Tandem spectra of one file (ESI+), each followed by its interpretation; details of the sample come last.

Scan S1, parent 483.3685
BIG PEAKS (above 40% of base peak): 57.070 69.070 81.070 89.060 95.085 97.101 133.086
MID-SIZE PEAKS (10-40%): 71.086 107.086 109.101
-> Tentative composition C28H51O6+. Another ion of the same compound would help confirm this. Retention time: 7.5 min.
Fragment ions: 109.101 = C8H13+ | 107.086 = C8H11+ | 97.101 = C7H13+ | 95.085 = C7H11+ | 81.070 = C6H9+ | 71.086 = C5H11+ | 69.070 = C5H9+ | 57.070 = C4H9+

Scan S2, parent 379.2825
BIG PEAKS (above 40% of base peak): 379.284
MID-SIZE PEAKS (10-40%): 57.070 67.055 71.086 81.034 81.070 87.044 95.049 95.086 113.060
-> Probably MG 18:1, C21H40O4, as [M+Na]+. Another ion of the same compound would help confirm this. Retention time: 7.6 min.
Fragment ions: 379.284 = precursor | 113.060 = C6H9O2+ | 95.086 = C7H11+ | 95.049 = C6H7O+ | 87.044 = C4H7O2+ | 81.070 = C6H9+ | 81.034 = C5H5O+ | 71.086 = C5H11+ | 67.055 = C5H7+ | 57.070 = C4H9+

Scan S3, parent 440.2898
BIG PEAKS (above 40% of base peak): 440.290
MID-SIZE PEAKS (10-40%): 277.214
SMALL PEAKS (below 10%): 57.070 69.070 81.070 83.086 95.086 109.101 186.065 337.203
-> Low-mass fragments fit 109.101 C8H13+, 95.086 C7H11+, 83.086 C6H11+, 81.070 C6H9+, 69.070 C5H9+, 57.070 C4H9+. Formula candidates: C26H38N3O3+ 0.19. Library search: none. Retention time: 7.6 min.

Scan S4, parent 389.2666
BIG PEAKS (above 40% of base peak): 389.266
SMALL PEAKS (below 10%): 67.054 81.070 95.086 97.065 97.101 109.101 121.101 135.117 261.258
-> Ion C22H38NaO4+, likely [M+Na]+ of C22H38O4; structure open. Another ion of the same compound would help confirm this. Retention time: 7.6 min.
Fragment ions: 389.266 = precursor | 261.258 = C19H33+ loss of C3H5NaO4 | 135.117 = C10H15+ | 121.101 = C9H13+ | 109.101 = C8H13+ | 97.101 = C7H13+ | 97.065 = C6H9O+ | 95.086 = C7H11+ | 81.070 = C6H9+ | 67.054 = C5H7+

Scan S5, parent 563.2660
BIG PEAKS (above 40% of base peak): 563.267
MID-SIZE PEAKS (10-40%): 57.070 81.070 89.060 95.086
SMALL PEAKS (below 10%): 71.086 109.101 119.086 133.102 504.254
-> Low-mass fragments fit 133.102 C10H13+, 119.086 C9H11+, 109.101 C8H13+, 95.086 C7H11+, 89.060 C4H9O2+, 81.070 C6H9+, 71.086 C5H11+, 57.070 C4H9+. Commonly read as 89.060 (polyethylene glycol unit), though other structures fit. Formula: undetermined. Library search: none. Retention time: 7.6 min.

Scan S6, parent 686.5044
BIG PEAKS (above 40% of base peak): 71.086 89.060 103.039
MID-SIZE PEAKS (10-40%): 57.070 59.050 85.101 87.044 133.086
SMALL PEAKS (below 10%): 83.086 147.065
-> [M+NH4]+ of C34H68O12; a weak lead is CCCCCCCCCCCCCCOCCOCCOCCOCCOCCOCCOCCOCCOCCOCC(=O)O or something close to it. Class: Carboxylic acids and derivatives. Retention time: 7.6 min.
Fragment ions: 147.065 = C6H11O4+ | 133.086 = C6H13O3+ | 103.039 = C4H7O3+ | 89.060 = C4H9O2+ | 87.044 = C4H7O2+ | 85.101 = C6H13+ | 83.086 = C6H11+ | 71.086 = C5H11+ | 59.050 = C3H7O+ | 57.070 = C4H9+
Chance of each structure for C34H68O12 [M+NH4]+: CCCCCCCCCCCCCCOCCOCCOCCOCCOCCOCCOCCOCCOCCOCC(=O)O, p=0.64 | not listed, p=0.36

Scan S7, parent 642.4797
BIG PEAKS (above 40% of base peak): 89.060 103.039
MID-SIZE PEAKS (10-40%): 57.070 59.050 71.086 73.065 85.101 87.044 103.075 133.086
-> [M+NH4]+ of C32H64O11; a weak lead is CCCCCCCCCCCCCCOCCOCCOCCOCCOCCOCCOCCOCCOCC(=O)O or something close to it. Retention time: 7.6 min.
Fragment ions: 133.086 = C6H13O3+ | 103.075 = C5H11O2+ | 103.039 = C4H7O3+ | 89.060 = C4H9O2+ | 87.044 = C4H7O2+ | 85.101 = C6H13+ | 73.065 = C4H9O+ | 71.086 = C5H11+ | 59.050 = C3H7O+ | 57.070 = C4H9+
Chance of each structure for C32H64O11 [M+NH4]+: CCCCCCCCCCCCCCOCCOCCOCCOCCOCCOCCOCCOCCOCC(=O)O, p=0.52 | CCCCCCCCCCOCCOCCOCCOCCOCCOCCOCCOCCOCC(=O)OC(C)(C)C, p=0.06 | not listed, p=0.42

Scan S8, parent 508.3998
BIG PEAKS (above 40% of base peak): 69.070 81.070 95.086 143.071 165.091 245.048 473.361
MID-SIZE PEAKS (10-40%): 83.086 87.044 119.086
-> Tentative composition C30H54NO5+. Retention time: 7.7 min.
Fragment ions: 473.361 = C30H49O4+ loss of H2O + NH3 | 165.091 = C10H13O2+ | 143.071 = C7H11O3+ | 119.086 = C9H11+ | 95.086 = C7H11+ | 87.044 = C4H7O2+ | 83.086 = C6H11+ | 81.070 = C6H9+ | 69.070 = C5H9+

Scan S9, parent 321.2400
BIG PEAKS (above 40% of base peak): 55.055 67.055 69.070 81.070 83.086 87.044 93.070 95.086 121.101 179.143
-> Tentative composition C18H34NaO3+. Retention time: 7.7 min.
Fragment ions: 179.143 = C12H19O+ loss of C6H15NaO2 | 121.101 = C9H13+ | 95.086 = C7H11+ | 93.070 = C7H9+ | 87.044 = C4H7O2+ | 83.086 = C6H11+ | 81.070 = C6H9+ | 69.070 = C5H9+ | 67.055 = C5H7+ | 55.055 = C4H7+

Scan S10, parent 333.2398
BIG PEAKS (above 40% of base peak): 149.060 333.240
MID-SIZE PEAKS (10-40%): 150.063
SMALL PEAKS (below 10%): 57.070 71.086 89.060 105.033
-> The ion is C19H34NaO3+. Another ion of the same compound would help confirm this. Retention time: 7.7 min.

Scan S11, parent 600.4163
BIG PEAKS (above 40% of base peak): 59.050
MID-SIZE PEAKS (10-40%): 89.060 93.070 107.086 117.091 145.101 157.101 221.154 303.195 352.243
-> Low-mass fragments fit 157.101 C12H13+, 145.101 C11H13+, 107.086 C8H11+, 93.070 C7H9+, 89.060 C4H9O2+, 59.050 C3H7O+. Commonly read as 89.060 (polyethylene glycol unit), though other structures fit. Formula: undetermined. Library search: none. Retention time: 7.7 min.

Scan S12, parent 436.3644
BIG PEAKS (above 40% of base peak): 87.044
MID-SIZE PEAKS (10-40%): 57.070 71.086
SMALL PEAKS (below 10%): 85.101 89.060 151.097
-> Ion C23H50NO6+, likely [M+NH4]+ of C23H46O6; structure open. Retention time: 7.8 min.
Fragment ions: 151.097 = C6H15O4+ | 87.044 = C4H7O2+ | 85.101 = C6H13+ | 71.086 = C5H11+ | 57.070 = C4H9+
Chance of each structure for C23H46O6 [M+NH4]+: 2-[2-[2-(2-tridecoxyethoxy)ethoxy]ethoxy]ethyl acetate, CCCCCCCCCCCCCOCCOCCOCCOCCOC(C)=O, p=0.48 | not listed, p=0.52

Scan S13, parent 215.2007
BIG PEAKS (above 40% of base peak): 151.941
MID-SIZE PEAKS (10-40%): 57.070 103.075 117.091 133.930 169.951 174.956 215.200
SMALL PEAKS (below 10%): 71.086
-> Tentative composition C13H27O2+. Much of the strong signal is not assigned to this ion. Retention time: 7.8 min.

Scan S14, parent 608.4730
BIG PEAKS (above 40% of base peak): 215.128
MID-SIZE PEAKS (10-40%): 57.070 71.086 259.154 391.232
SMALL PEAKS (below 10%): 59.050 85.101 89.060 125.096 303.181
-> Tentative composition C32H66NO9+. Retention time: 7.8 min.
Fragment ions: 303.181 = C15H27O6+ | 259.154 = C13H23O5+ | 215.128 = C11H19O4+ | 125.096 = C8H13O+ | 85.101 = C6H13+ | 71.086 = C5H11+ | 59.050 = C3H7O+ | 57.070 = C4H9+

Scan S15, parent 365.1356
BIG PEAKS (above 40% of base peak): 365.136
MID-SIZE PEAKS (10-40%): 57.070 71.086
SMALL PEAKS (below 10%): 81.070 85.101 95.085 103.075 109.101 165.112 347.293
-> Tentative composition C20H22NaO5+. Retention time: 7.8 min.
Fragment ions: 365.136 = precursor | 109.101 = C8H13+ | 103.075 = C5H11O2+ | 95.085 = C7H11+ | 85.101 = C6H13+ | 81.070 = C6H9+ | 71.086 = C5H11+ | 57.070 = C4H9+

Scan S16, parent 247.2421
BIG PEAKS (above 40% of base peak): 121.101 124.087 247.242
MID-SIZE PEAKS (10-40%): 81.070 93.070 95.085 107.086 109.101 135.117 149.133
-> The ion is C18H31+. Retention time: 7.9 min.
Fragment ions: 247.242 = precursor | 149.133 = C11H17+ loss of C7H14 | 135.117 = C10H15+ loss of C8H16 | 121.101 = C9H13+ loss of C9H18 | 109.101 = C8H13+ loss of C10H18 | 107.086 = C8H11+ loss of C10H20 | 95.085 = C7H11+ loss of C11H20 | 93.070 = C7H9+ loss of C11H22 | 81.070 = C6H9+ loss of C12H22
Chance of each structure: octadeca-7,9,12-trien-6-ol, CCCCCC=CCC=CC=CC(O)CCCCC as [M+H-H2O]+, p=0.16 | octadeca-9,12,15-trien-8-ol, CCC=CCC=CCC=CC(O)CCCCCCC as [M+H-H2O]+, p=0.08 | octadeca-3,6,9,12-tetraene, CCC=CCC=CCC=CCC=CCCCCC as [M+H]+, p=0.06 | not listed, p=0.70

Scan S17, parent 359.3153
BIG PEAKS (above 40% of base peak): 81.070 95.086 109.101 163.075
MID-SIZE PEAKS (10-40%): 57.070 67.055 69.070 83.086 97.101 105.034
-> Ion C21H43O4+, likely [M+H]+ of C21H42O4; structure open. Retention time: 7.9 min.
Fragment ions: 109.101 = C8H13+ | 97.101 = C7H13+ | 95.086 = C7H11+ | 83.086 = C6H11+ | 81.070 = C6H9+ | 69.070 = C5H9+ | 67.055 = C5H7+ | 57.070 = C4H9+

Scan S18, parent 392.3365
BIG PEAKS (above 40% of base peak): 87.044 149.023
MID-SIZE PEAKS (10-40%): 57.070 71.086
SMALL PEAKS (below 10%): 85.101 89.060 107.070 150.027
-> [M+NH4]+ of C21H42O5; a weak lead is 2-[2-(2-tridecoxyethoxy)ethoxy]ethyl acetate, CCCCCCCCCCCCCOCCOCCOCCOC(C)=O or something close to it. Retention time: 7.9 min.
Fragment ions: 107.070 = C4H11O3+ | 87.044 = C4H7O2+ | 85.101 = C6H13+ | 71.086 = C5H11+ | 57.070 = C4H9+
Chance of each structure for C21H42O5 [M+NH4]+: 2-[2-(2-tridecoxyethoxy)ethoxy]ethyl acetate, CCCCCCCCCCCCCOCCOCCOCCOC(C)=O, p=0.64 | not listed, p=0.36

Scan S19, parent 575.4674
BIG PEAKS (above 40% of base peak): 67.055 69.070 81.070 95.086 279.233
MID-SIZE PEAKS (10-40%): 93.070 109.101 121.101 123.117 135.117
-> Tentative composition C36H63O5+. Retention time: 7.9 min.
Fragment ions: 279.233 = C18H31O2+ | 135.117 = C10H15+ | 123.117 = C9H15+ | 121.101 = C9H13+ | 109.101 = C8H13+ | 95.086 = C7H11+ | 93.070 = C7H9+ | 81.070 = C6H9+ | 69.070 = C5H9+ | 67.055 = C5H7+

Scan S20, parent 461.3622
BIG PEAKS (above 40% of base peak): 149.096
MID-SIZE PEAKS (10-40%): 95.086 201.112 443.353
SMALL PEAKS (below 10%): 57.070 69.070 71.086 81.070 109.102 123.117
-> Tentative composition C29H49O4+. Retention time: 7.9 min.
Fragment ions: 443.353 = C29H47O3+ loss of H2O | 201.112 = C10H17O4+ | 149.096 = C10H13O+ | 123.117 = C9H15+ | 109.102 = C8H13+ | 95.086 = C7H11+ | 81.070 = C6H9+ | 71.086 = C5H11+ | 69.070 = C5H9+ | 57.070 = C4H9+

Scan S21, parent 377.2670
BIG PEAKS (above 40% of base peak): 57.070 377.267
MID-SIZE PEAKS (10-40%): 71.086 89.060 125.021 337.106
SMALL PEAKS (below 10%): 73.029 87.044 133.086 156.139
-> Low-mass fragments fit 156.139 C9H18NO+, 133.086 C6H13O3+, 89.060 C4H9O2+, 87.044 C4H7O2+, 73.029 C3H5O2+, 71.086 C5H11+, 57.070 C4H9+. Commonly read as 133.086 (polyethylene glycol unit), 89.060 (polyethylene glycol unit), though other structures fit. Formula: undetermined. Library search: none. Retention time: 7.9 min.

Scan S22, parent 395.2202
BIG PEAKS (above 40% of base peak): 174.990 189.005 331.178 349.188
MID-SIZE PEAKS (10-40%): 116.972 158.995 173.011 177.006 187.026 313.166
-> Formula: undetermined. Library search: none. Retention time: 8.1 min.

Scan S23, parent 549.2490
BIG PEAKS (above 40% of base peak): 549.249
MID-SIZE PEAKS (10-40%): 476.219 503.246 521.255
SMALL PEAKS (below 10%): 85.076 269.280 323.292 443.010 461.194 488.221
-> Neutral losses: CO to 521.255, CH2O2 to 503.246. Low-mass fragments fit 85.076 C4H9N2+. Formula: undetermined. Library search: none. Retention time: 8.2 min.

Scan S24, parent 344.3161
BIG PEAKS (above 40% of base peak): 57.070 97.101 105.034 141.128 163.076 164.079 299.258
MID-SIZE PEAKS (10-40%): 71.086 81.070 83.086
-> The ion is C20H42NO3+. Class: Fatty Acyls. Retention time: 8.3 min.
Fragment ions: 299.258 = C18H35O3+ loss of C2H7N | 141.128 = C9H17O+ | 97.101 = C7H13+ | 83.086 = C6H11+ | 81.070 = C6H9+ | 71.086 = C5H11+ | 57.070 = C4H9+

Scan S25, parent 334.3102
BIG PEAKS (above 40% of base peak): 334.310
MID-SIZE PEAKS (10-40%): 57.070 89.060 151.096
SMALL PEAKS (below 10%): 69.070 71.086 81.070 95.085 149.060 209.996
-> The ion is C22H40NO+. This scan alone may not settle the call. Retention time: 8.3 min.
Fragment ions: 334.310 = precursor | 95.085 = C7H11+ | 81.070 = C6H9+ | 71.086 = C5H11+ | 69.070 = C5H9+ | 57.070 = C4H9+

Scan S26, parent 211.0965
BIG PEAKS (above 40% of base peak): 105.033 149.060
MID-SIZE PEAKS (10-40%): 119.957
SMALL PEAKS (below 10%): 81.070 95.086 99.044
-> [M+H]+ of C11H14O4; a weak lead is 2-(2-Hydroxyethoxy)ethyl benzoate, O=C(OCCOCCO)c1ccccc1 or something close to it. Retention time: 8.3 min.
Fragment ions: 149.060 = C9H9O2+ loss of C2H6O2 | 105.033 = C7H5O+ loss of C4H10O3 | 99.044 = C5H7O2+ loss of C6H8O2 | 95.086 = C7H11+ loss of C4H4O4 | 81.070 = C6H9+ loss of C5H6O4
Chance of each structure for C11H14O4 [M+H]+: 2-(2-Hydroxyethoxy)ethyl benzoate, O=C(OCCOCCO)c1ccccc1, p=0.43 | not listed, p=0.57

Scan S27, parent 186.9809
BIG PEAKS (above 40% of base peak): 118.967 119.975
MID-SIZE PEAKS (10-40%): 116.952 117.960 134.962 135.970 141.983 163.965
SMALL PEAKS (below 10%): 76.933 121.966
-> Likely inorganic or metal-containing ion. Retention time: 8.3 min.

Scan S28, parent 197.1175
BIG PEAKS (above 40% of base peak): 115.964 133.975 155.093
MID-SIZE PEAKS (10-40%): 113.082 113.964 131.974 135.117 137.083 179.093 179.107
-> The ion is C11H17O3+. Much of the strong signal is not assigned to this ion. Retention time: 8.5 min.

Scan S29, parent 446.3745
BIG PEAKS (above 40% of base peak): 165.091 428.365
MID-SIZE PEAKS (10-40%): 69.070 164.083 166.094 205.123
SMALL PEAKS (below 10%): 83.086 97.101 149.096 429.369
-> Neutral losses: H2O to 428.365. Formula candidates: C27H48N3O2+ 0.88. Top candidate: [M+H]+ of C27H47N3O2. Under C27H48N3O2+: assigned ions: 428.365 C27H46N3O+, 205.123 C13H17O2+, 165.091 C10H13O2+, 149.096 C10H13O+, 97.101 C7H13+, 83.086 C6H11+, 69.070 C5H9+. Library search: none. Retention time: 8.6 min.

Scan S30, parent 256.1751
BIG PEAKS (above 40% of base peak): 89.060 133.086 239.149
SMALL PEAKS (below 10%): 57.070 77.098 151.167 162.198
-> [M+NH4]+ of C10H22O6; probably pentaethylene glycol, OCCOCCOCCOCCOCCO or a near isomer. Retention time: 8.9 min.
Fragment ions: 239.149 = C10H23O6+ loss of NH3 | 133.086 = C6H13O3+ loss of C4H13NO3 | 89.060 = C4H9O2+ loss of C6H17NO4 | 57.070 = C4H9+ loss of C6H17NO6
Chance of each structure for C10H22O6 [M+NH4]+: pentaethylene glycol, OCCOCCOCCOCCOCCO, p=0.45 | not listed, p=0.55

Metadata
Species: Homo sapiens
Acquired on: Q Exactive
Preparation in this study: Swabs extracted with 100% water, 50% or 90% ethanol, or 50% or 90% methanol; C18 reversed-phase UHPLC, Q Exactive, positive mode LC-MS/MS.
Dose: 20 mg feces
Material: feces
Method: C18 RP-UHPLC Q Exactive positive
Data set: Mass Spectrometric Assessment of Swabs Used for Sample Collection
